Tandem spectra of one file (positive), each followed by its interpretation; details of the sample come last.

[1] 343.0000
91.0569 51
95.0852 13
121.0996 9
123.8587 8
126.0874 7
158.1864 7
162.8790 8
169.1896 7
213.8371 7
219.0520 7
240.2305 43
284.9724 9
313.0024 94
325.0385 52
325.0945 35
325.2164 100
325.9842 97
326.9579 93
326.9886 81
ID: By mass alone: 121.0996 C9H13+, 95.0852 C7H11+. No formula scored well. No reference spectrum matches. RT = 207 s

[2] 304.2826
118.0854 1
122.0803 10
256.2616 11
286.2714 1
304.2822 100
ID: [M+H]+ of C17H37NO3; a weak lead is N,N-bis(2-hydroxyethyl)tridecan-1-amine oxide, CCCCCCCCCCCCC[N+]([O-])(CCO)CCO or something close to it. Likely class: Organonitrogen compounds. RT = 217 s.
Fragment ions: m/z 118.0854 C5H12NO2+; m/z 122.0803 C4H12NO3+; m/z 256.2616 C16H34NO+ loss of CH4O2; m/z 286.2714 C17H36NO2+ loss of H2O; m/z 304.2822 C17H38NO3+ precursor
Candidates for C17H37NO3 [M+H]+, with the chance of each: 0.39 N,N-bis(2-hydroxyethyl)tridecan-1-amine oxide, CCCCCCCCCCCCC[N+]([O-])(CCO)CCO; 0.61 something else

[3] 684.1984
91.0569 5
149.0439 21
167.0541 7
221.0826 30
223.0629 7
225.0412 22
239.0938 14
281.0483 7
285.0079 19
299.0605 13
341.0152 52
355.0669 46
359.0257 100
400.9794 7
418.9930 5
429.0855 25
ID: Likely siloxane background ion. RT = 219 s

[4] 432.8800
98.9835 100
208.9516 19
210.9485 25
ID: Likely inorganic or metal-containing ion. RT = 232 s

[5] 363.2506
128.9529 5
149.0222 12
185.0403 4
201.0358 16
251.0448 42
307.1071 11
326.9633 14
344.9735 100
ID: Ion formula probably C22H35O4+. Much of the strong signal is not assigned to this ion. RT = 235 s

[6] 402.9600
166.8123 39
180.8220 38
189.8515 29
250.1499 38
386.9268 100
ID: Likely inorganic or metal-containing ion. RT = 246 s

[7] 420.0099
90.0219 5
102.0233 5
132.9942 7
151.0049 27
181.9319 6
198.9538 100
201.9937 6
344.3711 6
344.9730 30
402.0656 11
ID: Candidate ion formulas, none certain: C17H11FN3O5S2+ (85% of fragment height). Top candidate: [M+H]+ of C17H10FN3O5S2. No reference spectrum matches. RT = 249 s

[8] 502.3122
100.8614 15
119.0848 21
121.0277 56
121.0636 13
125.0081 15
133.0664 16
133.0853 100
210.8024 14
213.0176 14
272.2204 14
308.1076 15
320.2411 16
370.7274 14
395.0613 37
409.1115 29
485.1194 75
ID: Ion formula probably C29H44NO6+. This scan alone may not settle the call. RT = 277 s.
Fragment ions: m/z 119.0848 C9H11+; m/z 121.0277 C7H5O2+; m/z 121.0636 C8H9O+; m/z 125.0081 C2H5O6+; m/z 272.2204 C15H30NO3+; m/z 320.2411 C16H34NO5+

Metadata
Organism or sample type: Homo sapiens
Mass spectrometer: LTQ Orbitrap Velos
Preparation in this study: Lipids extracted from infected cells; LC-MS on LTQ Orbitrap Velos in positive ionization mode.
Time: 0 h post-infection
Method: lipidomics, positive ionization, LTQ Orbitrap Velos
Material: cells
Dose: MOI 5
Treatment: mock infection
Strain: 2B4
Project: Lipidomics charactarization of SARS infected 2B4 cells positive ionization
